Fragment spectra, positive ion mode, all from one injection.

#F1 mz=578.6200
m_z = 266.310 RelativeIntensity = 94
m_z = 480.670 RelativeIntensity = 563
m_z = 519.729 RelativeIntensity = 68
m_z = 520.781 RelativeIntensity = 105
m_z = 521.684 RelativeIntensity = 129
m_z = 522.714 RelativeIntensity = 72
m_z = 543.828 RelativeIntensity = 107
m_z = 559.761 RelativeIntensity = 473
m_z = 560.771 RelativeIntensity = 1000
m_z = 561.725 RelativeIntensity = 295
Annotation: Reads as inorganic or metal-containing ion. (p = 0.65). It comes off at 4032 s.

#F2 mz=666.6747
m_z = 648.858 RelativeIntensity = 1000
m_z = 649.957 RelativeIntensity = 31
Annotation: The ion is C43H88NO3+. A better scan would help confirm this. Much of the strong signal is not assigned to this ion. It comes off at 4034 s.

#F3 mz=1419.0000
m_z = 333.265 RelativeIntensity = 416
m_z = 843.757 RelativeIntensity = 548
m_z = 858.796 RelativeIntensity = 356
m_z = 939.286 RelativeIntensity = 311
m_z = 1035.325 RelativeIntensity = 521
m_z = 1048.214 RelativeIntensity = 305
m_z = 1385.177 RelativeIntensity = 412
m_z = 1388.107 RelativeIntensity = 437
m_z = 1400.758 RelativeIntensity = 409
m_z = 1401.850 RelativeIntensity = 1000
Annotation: Best ion formula, uncertain: C77H146NO17P2+. A better scan would help confirm this. Much of the strong signal is not assigned to this ion. It comes off at 4037 s.

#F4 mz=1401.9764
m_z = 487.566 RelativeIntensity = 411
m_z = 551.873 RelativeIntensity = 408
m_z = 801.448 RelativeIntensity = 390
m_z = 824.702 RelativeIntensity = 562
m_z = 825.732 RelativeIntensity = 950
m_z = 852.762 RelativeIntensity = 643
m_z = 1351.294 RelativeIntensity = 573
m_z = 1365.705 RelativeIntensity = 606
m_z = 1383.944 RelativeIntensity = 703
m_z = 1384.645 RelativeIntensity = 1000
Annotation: Best ion formula, uncertain: C77H143O17P2+. Another ion of the same compound would help confirm this. Much of the strong signal is not assigned to this ion. It comes off at 4038 s.

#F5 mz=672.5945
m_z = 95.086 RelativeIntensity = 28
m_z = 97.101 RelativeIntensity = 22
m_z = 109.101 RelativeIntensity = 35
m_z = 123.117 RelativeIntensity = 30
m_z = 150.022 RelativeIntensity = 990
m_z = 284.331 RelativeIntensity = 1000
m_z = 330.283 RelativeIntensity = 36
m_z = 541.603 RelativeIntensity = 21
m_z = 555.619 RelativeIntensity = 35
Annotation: Ranked ion formulas (unconfirmed): C40H82NO4S+ (79% of fragment height). It comes off at 4039 s.

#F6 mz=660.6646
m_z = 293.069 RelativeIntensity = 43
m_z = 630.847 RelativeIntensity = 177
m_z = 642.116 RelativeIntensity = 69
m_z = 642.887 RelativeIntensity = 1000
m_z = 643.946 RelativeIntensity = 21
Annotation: The ion is C44H86NO2+. A better scan would help confirm this. Much of the strong signal is not assigned to this ion. It comes off at 4042 s.

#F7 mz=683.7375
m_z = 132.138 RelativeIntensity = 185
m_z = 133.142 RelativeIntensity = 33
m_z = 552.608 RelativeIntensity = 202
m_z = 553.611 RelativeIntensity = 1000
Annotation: Reads as inorganic or metal-containing ion. A better scan would help confirm this. (p = 0.78). It comes off at 4043 s.

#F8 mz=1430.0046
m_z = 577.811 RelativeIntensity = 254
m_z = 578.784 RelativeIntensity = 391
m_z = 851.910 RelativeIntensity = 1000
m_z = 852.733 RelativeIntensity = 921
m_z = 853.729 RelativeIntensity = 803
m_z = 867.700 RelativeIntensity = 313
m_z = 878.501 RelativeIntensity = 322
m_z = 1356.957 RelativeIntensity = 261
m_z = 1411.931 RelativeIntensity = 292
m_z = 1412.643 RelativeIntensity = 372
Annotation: Best ion formula, uncertain: C79H147O17P2+. Another ion of the same compound would help confirm this. Much of the strong signal is not assigned to this ion. It comes off at 4044 s.

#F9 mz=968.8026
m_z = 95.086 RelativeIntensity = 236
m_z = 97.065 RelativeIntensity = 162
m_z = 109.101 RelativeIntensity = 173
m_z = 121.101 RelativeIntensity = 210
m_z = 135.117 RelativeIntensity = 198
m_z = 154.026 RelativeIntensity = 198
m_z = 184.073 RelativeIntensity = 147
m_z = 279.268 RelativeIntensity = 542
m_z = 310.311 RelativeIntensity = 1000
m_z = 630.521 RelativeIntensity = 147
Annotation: C57H111NO8P+; most likely C57H110NO8P as [M+H]+. No structure assigned. (p = 0.76). It comes off at 4052 s.
Peak formulas, by exact mass: 95.086 C7H11+; 97.065 C6H9O+; 109.101 C8H13+; 121.101 C9H13+; 135.117 C10H15+; 154.026 C3H9NO4P+; 184.073 C5H15NO4P+; 279.268 C19H35O+; 310.311 C20H40NO+; 630.521 C36H73NO5P+
Possible structures for C57H110NO8P [M+H]+ (probability): CCCCCCCCC=CCCCCCCCC(=O)OC(COC=CCCCCCCCCCCCCCC)COP(=O)(O)OCCNC(=O)CCCCCCCCCCCCCCCCC: 10%; something else: 90%

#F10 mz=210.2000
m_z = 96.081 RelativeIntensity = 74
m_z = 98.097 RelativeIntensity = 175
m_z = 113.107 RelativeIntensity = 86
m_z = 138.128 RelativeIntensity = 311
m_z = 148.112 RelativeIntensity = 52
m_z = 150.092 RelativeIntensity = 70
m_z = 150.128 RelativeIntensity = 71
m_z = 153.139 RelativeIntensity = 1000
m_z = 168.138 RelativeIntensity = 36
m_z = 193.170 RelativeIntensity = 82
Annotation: Not annotated. It comes off at 4057 s.

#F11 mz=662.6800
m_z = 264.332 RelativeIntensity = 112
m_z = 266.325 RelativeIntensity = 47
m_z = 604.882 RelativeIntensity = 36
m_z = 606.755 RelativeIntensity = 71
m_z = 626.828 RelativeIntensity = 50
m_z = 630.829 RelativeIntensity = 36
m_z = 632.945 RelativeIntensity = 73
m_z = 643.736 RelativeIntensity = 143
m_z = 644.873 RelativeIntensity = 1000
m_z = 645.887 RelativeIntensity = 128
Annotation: Reads as inorganic or metal-containing ion. (p = 0.65). It comes off at 4057 s.

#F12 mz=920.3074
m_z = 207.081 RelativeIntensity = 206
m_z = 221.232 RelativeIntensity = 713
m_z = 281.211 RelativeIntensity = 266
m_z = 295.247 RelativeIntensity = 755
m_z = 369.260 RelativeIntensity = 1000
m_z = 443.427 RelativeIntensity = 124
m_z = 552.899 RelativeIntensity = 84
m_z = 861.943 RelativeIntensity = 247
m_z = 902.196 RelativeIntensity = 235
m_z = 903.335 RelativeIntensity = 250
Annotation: Best ion formula, uncertain: C39H54NO24+. A better scan would help confirm this. Much of the strong signal is not assigned to this ion. It comes off at 4060 s.

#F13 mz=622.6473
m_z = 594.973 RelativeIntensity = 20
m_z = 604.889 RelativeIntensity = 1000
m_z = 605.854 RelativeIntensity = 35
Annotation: Best ion formula, uncertain: C41H84NO2+. A better scan would help confirm this. Much of the strong signal is not assigned to this ion. It comes off at 4062 s.

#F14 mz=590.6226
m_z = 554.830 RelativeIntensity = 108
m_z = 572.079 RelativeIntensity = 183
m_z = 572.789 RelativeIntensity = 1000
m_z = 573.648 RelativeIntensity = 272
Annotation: Best ion formula, uncertain: C40H80NO+. It comes off at 4066 s.

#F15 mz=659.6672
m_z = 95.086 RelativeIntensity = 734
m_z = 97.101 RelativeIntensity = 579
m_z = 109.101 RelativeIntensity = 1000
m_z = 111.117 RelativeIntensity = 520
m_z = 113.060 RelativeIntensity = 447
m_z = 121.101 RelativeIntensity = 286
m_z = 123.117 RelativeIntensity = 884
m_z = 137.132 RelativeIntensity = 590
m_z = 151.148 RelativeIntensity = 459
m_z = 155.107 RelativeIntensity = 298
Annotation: Ranked ion formulas (unconfirmed): C45H87O2+ (92% of fragment height). Assuming C45H87O2+: fragment formulas: 155.107 C9H15O2+, 151.148 C11H19+, 137.132 C10H17+, 123.117 C9H15+, 121.101 C9H13+, 113.060 C6H9O2+, 111.117 C8H15+, 109.101 C8H13+, 97.101 C7H13+, 95.086 C7H11+. It comes off at 4069 s.

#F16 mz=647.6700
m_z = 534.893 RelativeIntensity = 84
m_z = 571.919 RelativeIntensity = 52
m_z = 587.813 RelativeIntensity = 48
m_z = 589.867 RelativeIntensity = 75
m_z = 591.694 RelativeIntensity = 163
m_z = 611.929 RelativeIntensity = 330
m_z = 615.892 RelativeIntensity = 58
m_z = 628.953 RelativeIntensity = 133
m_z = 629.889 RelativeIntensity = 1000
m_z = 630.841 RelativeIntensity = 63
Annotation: Reads as inorganic or metal-containing ion. (p = 0.65). It comes off at 4074 s.

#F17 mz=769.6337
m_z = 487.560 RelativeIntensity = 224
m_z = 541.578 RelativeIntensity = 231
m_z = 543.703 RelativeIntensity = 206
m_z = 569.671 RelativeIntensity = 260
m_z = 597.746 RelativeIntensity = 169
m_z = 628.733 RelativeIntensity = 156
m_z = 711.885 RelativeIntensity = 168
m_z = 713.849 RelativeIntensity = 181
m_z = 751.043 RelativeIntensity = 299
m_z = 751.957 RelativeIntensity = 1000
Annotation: Best ion formula, uncertain: C47H86NaO6+. A better scan would help confirm this. It comes off at 4077 s.

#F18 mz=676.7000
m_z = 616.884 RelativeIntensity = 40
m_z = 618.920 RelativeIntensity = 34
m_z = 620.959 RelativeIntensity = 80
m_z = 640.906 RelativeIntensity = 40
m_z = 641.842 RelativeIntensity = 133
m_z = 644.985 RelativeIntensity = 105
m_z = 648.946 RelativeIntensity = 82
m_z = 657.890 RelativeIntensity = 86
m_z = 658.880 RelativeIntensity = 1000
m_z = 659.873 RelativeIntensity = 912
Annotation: Reads as inorganic or metal-containing ion. (p = 0.65). It comes off at 4078 s.

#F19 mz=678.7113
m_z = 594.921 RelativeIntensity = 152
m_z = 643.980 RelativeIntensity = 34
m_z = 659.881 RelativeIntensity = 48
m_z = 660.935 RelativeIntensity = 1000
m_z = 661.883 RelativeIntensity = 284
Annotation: Reads as inorganic or metal-containing ion. (p = 0.80). It comes off at 4082 s.

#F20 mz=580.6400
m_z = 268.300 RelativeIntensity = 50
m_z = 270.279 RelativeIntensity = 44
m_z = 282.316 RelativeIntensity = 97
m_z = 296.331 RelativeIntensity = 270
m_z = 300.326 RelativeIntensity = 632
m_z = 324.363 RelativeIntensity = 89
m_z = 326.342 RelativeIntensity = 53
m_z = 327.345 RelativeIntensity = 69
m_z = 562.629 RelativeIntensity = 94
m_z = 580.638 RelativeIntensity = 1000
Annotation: C39H82NO+; most likely C39H81NO as [M+H]+. No structure assigned. (p = 0.73). It comes off at 4083 s.
Peak formulas, by exact mass: 268.300 C18H38N+; 270.279 C17H36NO+; 282.316 C19H40N+; 296.331 C20H42N+; 300.326 C19H42NO+; 324.363 C22H46N+; 326.342 C21H44NO+; 562.629 C39H80N+ (loss of H2O); 580.638 precursor

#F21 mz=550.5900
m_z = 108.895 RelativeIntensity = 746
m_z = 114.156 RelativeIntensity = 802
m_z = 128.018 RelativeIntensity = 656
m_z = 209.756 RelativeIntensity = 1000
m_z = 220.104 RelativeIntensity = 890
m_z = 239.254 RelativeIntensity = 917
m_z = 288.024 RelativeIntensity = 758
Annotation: Best ion formula, uncertain: C37H76NO+. A better scan would help confirm this. It comes off at 4085 s.

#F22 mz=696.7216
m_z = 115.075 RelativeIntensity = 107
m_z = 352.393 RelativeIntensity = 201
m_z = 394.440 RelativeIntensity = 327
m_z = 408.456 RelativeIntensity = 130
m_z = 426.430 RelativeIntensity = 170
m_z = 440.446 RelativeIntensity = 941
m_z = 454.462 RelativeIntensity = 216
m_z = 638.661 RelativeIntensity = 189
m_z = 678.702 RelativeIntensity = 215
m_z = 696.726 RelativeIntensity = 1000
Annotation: Ranked ion formulas (unconfirmed): C45H94NO3+ (94% of fragment height). If right, neutral C45H90O3, [M+NH4]+. Assuming C45H94NO3+: assigned ions: 454.462 C29H60NO2+, 440.446 C28H58NO2+, 426.430 C27H56NO2+, 408.456 C28H58N+, 394.440 C27H56N+, 352.393 C24H50N+, 115.075 C6H11O2+. It comes off at 4085 s.

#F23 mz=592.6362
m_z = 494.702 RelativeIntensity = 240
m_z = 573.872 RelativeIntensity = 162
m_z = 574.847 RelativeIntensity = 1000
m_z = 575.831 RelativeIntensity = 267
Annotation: Reads as inorganic or metal-containing ion. (p = 0.65). It comes off at 4086 s.

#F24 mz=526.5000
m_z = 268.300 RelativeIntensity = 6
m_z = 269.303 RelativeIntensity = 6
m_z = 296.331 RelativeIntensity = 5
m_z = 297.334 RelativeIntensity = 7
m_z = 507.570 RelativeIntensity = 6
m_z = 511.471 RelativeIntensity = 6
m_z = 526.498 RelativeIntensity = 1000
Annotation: Reads as inorganic or metal-containing ion. A better scan would help confirm this. (p = 0.78). It comes off at 4090 s.

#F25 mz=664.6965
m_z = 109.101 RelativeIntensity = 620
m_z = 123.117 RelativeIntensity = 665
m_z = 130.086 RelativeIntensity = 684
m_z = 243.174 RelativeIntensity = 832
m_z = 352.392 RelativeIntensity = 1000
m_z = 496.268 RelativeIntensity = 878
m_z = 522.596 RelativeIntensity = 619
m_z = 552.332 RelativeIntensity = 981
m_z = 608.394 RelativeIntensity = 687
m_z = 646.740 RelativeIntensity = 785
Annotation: Best ion formula, uncertain: C44H90NO2+. (p = 0.81). It comes off at 4091 s.
Peak formulas, by exact mass: 109.101 C8H13+; 123.117 C9H15+; 130.086 C6H12NO2+; 352.392 C24H50N+; 522.596 C36H76N+

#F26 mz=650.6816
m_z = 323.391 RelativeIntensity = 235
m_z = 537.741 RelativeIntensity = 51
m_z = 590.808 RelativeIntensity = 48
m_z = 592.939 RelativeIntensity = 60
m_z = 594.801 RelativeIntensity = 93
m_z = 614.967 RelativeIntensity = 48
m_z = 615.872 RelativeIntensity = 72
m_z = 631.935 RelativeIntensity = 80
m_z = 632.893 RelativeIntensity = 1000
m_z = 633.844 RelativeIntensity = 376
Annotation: Reads as inorganic or metal-containing ion. (p = 0.65). It comes off at 4098 s.

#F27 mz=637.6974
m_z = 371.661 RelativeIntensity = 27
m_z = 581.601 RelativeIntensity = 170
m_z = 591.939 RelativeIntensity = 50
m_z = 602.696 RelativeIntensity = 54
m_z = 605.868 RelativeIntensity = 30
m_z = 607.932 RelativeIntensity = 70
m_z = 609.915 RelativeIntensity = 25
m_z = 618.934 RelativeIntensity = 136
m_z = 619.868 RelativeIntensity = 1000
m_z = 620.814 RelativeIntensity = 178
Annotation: Reads as inorganic or metal-containing ion. (p = 0.65). It comes off at 4104 s.

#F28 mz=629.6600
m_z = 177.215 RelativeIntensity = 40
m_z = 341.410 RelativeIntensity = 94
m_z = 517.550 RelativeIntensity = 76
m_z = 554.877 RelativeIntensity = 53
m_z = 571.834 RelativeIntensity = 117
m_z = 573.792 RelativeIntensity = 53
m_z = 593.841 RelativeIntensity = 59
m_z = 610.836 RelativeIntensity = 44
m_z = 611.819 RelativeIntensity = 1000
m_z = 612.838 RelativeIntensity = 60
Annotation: Reads as inorganic or metal-containing ion. (p = 0.65). It comes off at 4109 s.

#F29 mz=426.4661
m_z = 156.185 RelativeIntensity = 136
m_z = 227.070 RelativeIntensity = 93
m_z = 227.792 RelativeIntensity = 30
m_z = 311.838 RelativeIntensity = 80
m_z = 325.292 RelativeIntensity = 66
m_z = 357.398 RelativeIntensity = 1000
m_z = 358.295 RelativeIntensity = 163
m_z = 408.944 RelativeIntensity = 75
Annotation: The ion is C28H60NO+. A better scan would help confirm this. It comes off at 4110 s.

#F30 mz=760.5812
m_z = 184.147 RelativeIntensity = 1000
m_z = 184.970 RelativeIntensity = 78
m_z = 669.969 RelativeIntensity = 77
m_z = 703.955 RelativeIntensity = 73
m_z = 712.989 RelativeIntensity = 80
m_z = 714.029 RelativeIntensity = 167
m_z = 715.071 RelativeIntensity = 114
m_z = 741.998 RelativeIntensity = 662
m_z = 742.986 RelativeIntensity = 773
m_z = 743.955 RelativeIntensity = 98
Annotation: Best ion formula, uncertain: C42H83NO8P+. It comes off at 4111 s.

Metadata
Species: Homo sapiens
Instrument: LTQ Orbitrap Velos
Study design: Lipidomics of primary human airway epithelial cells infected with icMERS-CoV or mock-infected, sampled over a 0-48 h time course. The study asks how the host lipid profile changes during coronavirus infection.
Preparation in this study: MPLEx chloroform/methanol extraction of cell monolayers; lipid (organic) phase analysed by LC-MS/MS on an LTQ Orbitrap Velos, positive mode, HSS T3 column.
This injection: treatment: icMERS-CoV infection; time: 12 h; method: lipidomics LC-MS/MS positive mode, HSS T3 column, LTQ Orbitrap Velos; material: primary human airway epithelial cells
Title: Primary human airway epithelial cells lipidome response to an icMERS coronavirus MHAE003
